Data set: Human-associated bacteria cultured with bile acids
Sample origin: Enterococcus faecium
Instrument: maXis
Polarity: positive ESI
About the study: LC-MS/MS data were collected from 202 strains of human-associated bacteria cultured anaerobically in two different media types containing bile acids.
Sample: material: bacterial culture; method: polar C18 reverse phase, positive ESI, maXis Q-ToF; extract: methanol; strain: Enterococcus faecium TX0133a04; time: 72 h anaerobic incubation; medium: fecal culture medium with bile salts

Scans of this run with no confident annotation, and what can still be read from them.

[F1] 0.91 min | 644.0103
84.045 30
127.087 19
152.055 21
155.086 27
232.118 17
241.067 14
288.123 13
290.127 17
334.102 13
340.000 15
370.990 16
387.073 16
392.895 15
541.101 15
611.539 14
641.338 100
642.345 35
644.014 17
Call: By mass alone: 155.086 C12H11+, 84.045 C4H6NO+. Possible markers: 84.045 (glutamate or glutamine fragment).

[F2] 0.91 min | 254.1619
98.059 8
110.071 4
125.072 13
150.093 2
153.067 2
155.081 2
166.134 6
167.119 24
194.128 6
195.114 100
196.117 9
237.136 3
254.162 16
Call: Tentatively Verpacamide A, NC(N)=NCCCC1NC(=O)C2CCCN2C1=O or a related isomer (C11H19N5O2, [M+H]+). Class: Carboxylic acids and derivatives. (p = 0.58).
Annotated peaks: 125.072 = C6H9N2O+ (loss of C5H11N3O) | 166.134 = C9H16N3+ (loss of C2H4N2O2) | 167.119 = C9H15N2O+ (loss of C2H5N3O) | 195.114 = C10H15N2O2+ (loss of CH5N3) | 254.162 = precursor
Structure candidates for C11H19N5O2 [M+H]+, most likely first: Verpacamide A, NC(N)=NCCCC1NC(=O)C2CCCN2C1=O: 58% | not listed: 42%

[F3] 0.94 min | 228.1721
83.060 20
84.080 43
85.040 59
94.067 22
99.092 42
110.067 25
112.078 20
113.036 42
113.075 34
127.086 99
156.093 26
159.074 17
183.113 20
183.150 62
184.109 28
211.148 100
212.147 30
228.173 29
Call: Best ion formula, uncertain: C11H22N3O2+. A better scan would help confirm this.

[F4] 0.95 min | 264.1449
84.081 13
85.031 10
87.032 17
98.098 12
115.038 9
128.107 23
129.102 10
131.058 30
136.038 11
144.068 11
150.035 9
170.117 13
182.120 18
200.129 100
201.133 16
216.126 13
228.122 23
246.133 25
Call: Ion C11H22NO6+, likely [M+H]+ of C11H21NO6; structure open. (p = 0.71).
Annotated peaks: 84.081 = C5H10N+ (loss of C6H12O6) | 98.098 = C6H12N+ (loss of C5H10O6) | 128.107 = C7H14NO+ (loss of C4H8O5) | 200.129 = C10H18NO3+ (loss of CH2O2 + H2O)

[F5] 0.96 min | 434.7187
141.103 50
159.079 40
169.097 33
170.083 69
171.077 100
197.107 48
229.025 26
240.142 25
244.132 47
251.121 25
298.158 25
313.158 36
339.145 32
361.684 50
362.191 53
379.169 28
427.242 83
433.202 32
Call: By mass alone: 171.077 C7H11N2O3+, 170.083 C8H12NO3+.

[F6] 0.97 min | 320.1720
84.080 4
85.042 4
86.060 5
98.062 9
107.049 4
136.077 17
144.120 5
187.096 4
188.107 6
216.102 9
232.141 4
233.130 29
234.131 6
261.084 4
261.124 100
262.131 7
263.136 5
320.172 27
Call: Tentatively N=C(N)NCCCC1NC(=O)C(Cc2ccc(O)cc2)NC1=O or a related isomer (C15H21N5O3, [M+H]+). (p = 0.66).
Annotated peaks: 86.060 = C4H8NO+ | 107.049 = C7H7O+ | 136.077 = C8H10NO+ (loss of C7H12N4O2) | 188.107 = C12H14NO+ (loss of C3H8N4O2) | 233.130 = C13H17N2O2+ (loss of C2H5N3O) | 261.124 = C14H17N2O3+ (loss of CH5N3) | 262.131 = C12H16N5O2+ (loss of C3H6O) | 320.172 = precursor
Structure candidates for C15H21N5O3 [M+H]+, most likely first: N=C(N)NCCCC1NC(=O)C(Cc2ccc(O)cc2)NC1=O: 66% | not listed: 34%

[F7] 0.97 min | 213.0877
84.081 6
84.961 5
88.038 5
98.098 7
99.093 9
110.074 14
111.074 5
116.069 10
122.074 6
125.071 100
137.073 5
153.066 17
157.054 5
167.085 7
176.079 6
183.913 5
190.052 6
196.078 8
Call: Ion C9H13N2O4+, likely [M+H]+ of C9H12N2O4; structure open. Class: Carboxylic acids and derivatives. (p = 0.75).
Annotated peaks: 84.081 = C5H10N+ (loss of C4H3NO4) | 98.098 = C6H12N+ (loss of C3HNO4) | 125.071 = C6H9N2O+ (loss of C3H4O3) | 153.066 = C7H9N2O2+ (loss of C2H4O2)

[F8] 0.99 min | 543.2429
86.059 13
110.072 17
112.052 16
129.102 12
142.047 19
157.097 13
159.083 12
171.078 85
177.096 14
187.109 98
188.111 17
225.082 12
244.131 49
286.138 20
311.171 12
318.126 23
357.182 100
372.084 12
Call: Ion C22H35N6O10+, likely [M+H]+ of C22H34N6O10; structure open. A better scan would help confirm this. (p = 0.78).
Annotated peaks: 110.072 = C5H8N3+ | 112.052 = C4H6N3O+ | 171.078 = C7H11N2O3+ | 187.109 = C8H15N2O3+ | 244.131 = C10H18N3O4+ | 357.182 = C20H25N2O4+ (loss of C2H10N4O6)

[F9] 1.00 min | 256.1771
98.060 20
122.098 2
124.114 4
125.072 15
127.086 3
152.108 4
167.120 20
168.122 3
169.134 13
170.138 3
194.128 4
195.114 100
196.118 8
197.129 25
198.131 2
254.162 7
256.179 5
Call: Best ion formula, uncertain: C11H22N5O2+. Class: Carboxylic acids and derivatives. (p = 0.67).
Annotated peaks: 98.060 = C5H8NO+ (loss of C6H14N4O) | 125.072 = C6H9N2O+ (loss of C5H13N3O) | 152.108 = C9H14NO+ (loss of C2H8N4O) | 167.120 = C9H15N2O+ (loss of C2H7N3O) | 169.134 = C9H17N2O+ (loss of C2H5N3O) | 195.114 = C10H15N2O2+ (loss of CH7N3) | 197.129 = C10H17N2O2+ (loss of CH5N3) | 256.179 = precursor
Structure candidates for C11H21N5O2 [M+H]+, most likely first: CC(C)C1NC(=O)C(CCCNC(=N)N)NC1=O (in silico): 16% | not listed: 84%

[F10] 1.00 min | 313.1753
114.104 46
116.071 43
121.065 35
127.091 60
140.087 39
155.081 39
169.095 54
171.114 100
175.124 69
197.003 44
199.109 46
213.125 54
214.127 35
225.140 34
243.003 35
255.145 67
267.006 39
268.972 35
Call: By mass alone: 116.071 C5H10NO2+.

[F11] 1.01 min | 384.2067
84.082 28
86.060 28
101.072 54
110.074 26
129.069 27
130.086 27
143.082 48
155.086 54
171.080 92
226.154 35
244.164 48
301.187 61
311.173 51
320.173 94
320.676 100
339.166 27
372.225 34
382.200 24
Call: By mass alone: 155.086 C12H11+, 143.082 C6H11N2O2+, 101.072 C4H9N2O+, 86.060 C4H8NO+, 84.082 C5H10N+. Possible markers: 84.082 (lysine or pipecolate immonium).

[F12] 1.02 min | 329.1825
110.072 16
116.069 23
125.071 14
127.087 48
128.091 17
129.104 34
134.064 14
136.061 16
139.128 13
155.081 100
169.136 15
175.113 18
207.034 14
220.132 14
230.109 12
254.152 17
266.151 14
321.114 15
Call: Best ion formula, uncertain: C14H25N4O5+. A better scan would help confirm this.

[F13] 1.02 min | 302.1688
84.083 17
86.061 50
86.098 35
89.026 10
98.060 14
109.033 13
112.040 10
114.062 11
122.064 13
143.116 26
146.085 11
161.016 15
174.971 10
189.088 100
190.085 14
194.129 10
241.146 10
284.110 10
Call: By mass alone: 86.098 C5H12N+, 86.061 C4H8NO+. Possible markers: 86.098 (leucine or isoleucine immonium).

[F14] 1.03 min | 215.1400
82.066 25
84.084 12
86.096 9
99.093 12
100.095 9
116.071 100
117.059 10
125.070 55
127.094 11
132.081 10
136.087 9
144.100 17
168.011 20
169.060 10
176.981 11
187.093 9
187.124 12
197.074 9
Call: Composition C10H19N2O3+; not identified further. A better scan would help confirm this.

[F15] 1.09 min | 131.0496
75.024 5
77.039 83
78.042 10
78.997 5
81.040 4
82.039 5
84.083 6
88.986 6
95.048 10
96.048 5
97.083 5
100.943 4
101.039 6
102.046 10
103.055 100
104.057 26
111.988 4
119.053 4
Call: Composition C9H7O+; not identified further. A better scan would help confirm this. (p = 0.98).
Annotated peaks: 77.039 = C6H5+ (loss of C3H2O) | 101.039 = C8H5+ (loss of CH2O) | 103.055 = C8H7+ (loss of CO)

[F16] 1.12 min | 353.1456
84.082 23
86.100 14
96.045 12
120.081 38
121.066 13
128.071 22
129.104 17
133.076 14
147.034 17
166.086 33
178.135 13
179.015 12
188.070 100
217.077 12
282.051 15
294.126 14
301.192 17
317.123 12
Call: By mass alone: 133.076 C8H9N2+, 129.104 C6H13N2O+, 128.071 C6H10NO2+, 121.066 C8H9O+, 120.081 C8H10N+, 96.045 C5H6NO+, 84.082 C5H10N+. Possible markers: 120.081 (phenylalanine immonium), 84.082 (lysine or pipecolate immonium).

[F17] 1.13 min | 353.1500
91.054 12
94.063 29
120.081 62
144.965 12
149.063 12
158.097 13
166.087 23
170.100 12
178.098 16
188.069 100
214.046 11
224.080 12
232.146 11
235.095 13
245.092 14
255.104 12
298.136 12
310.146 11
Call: Best ion formula, uncertain: C20H21N2O4+.

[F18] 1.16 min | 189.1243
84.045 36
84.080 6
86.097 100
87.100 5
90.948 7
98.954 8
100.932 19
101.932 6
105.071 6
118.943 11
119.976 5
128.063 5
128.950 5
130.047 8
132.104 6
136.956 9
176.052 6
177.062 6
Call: Ion C8H17N2O3+, likely [M+H]+ of C8H16N2O3; structure open. Class: Carboxylic acids and derivatives. (p = 0.77).
Annotated peaks: 84.045 = C4H6NO+ (loss of C4H11NO2) | 86.097 = C5H12N+ (loss of C3H5NO3)
Structure candidates for C8H16N2O3 [M+H]+, most likely first: Gly-Leu, CC(C)CC(NC(=O)CN)C(=O)O: 7% | Gly-Ile, CCC(C)C(NC(=O)CN)C(=O)O: 3% | not listed: 90%

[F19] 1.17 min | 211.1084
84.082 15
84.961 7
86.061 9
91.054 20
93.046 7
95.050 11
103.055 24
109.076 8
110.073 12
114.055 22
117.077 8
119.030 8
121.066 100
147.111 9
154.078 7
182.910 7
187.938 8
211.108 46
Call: Best ion formula, uncertain: C10H15N2O3+. (p = 0.55).
Annotated peaks: 84.082 = C5H10N+ (loss of C5H5NO3) | 86.061 = C4H8NO+ (loss of C6H7NO2) | 91.054 = C7H7+ (loss of C3H8N2O3) | 93.046 = C5H5N2+ (loss of C5H10O3) | 95.050 = C6H7O+ (loss of C4H8N2O2) | 103.055 = C8H7+ (loss of C2H8N2O3) | 109.076 = C6H9N2+ (loss of C4H6O3) | 114.055 = C5H8NO2+ (loss of C5H7NO) | 121.066 = C8H9O+ (loss of C2H6N2O2) | 211.108 = precursor

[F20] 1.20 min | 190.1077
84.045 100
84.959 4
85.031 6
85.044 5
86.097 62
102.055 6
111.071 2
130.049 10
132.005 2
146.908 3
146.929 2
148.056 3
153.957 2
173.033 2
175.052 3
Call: Composition C8H16NO4+; not identified further. A better scan would help confirm this. (p = 0.98).
Annotated peaks: 84.045 = C4H6NO+ (loss of C4H10O3) | 86.097 = C5H12N+ (loss of C3H4O4) | 102.055 = C4H8NO2+ (loss of C4H8O2)

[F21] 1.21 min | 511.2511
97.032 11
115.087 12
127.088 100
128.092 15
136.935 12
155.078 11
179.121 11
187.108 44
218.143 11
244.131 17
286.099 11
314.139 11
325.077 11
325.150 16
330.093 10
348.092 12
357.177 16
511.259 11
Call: Tentatively CC(NC(=O)C1CCCN1C(=O)CNC(=O)C1CC(O)CN1C(=O)C1CCCN1C(=O)CN)C(=O)O or a related isomer (C22H34N6O8, [M+H]+). Class: Polypeptides. A better scan would help confirm this. (p = 0.51).
Annotated peaks: 115.087 = C5H11N2O+ | 127.088 = C6H11N2O+ | 187.108 = C8H15N2O3+ | 218.143 = C13H18N2O+• | 244.131 = C10H18N3O4+ | 314.139 = C18H20NO4+ (loss of C4H15N5O4) | 330.093 = C10H14N6O7+• | 511.259 = precursor
Structure candidates for C22H34N6O8 [M+H]+, most likely first: CC(NC(=O)C1CCCN1C(=O)CNC(=O)C1CC(O)CN1C(=O)C1CCCN1C(=O)CN)C(=O)O: 39% | not listed: 61%

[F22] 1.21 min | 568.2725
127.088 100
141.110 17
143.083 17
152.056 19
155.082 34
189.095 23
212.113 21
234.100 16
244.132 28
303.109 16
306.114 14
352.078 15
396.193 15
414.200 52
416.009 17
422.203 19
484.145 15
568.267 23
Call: Ion C24H38N7O9+, likely [M+H]+ of C24H37N7O9; structure open. Class: Polypeptides. A better scan would help confirm this. (p = 0.84).
Annotated peaks: 152.056 = C4H10NO5+ | 155.082 = C7H11N2O2+ | 212.113 = C7H18NO6+ | 234.100 = C10H12N5O2+ | 306.114 = C19H16NO3+ | 352.078 = C14H14N3O8+ | 396.193 = C22H26N3O4+ (loss of C2H12N4O5) | 414.200 = C17H28N5O7+ (loss of C7H10N2O2) | 422.203 = C14H28N7O8+ (loss of C10H10O)

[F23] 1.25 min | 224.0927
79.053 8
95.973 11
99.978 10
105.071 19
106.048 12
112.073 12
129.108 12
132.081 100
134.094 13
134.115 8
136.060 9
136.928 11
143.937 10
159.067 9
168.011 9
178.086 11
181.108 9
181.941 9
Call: Best ion formula, uncertain: C11H14NO4+. (p = 0.77).
Annotated peaks: 105.071 = C8H9+ (loss of C3H5NO4) | 132.081 = C9H10N+ (loss of C2H4O4) | 136.060 = C4H10NO4+ (loss of C7H4)

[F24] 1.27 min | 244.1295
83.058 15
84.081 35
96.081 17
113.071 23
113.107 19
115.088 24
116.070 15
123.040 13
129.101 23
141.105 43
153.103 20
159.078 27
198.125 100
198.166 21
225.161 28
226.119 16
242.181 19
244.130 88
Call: Best ion formula, uncertain: C10H18N3O4+. Class: Carboxylic acids and derivatives. (p = 0.82).
Annotated peaks: 84.081 = C5H10N+ (loss of C5H8N2O4) | 96.081 = C6H10N+ (loss of C4H8N2O4) | 113.071 = C5H9N2O+ (loss of C5H9NO3) | 113.107 = C6H13N2+ (loss of C4H5NO4) | 115.088 = C5H11N2O+ (loss of C5H7NO3) | 123.040 = C2H7N2O4+ (loss of C8H11N) | 153.103 = C8H13N2O+ (loss of C2H5NO3) | 159.078 = C6H11N2O3+ (loss of C4H7NO) | 198.125 = C9H16N3O2+ (loss of CH2O2) | 226.119 = C10H16N3O3+ (loss of H2O) | 244.130 = precursor

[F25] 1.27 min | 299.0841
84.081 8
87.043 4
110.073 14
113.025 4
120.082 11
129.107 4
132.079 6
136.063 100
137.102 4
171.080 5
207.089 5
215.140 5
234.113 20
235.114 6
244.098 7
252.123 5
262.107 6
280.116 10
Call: By mass alone: 120.082 C8H10N+, 84.081 C5H10N+.
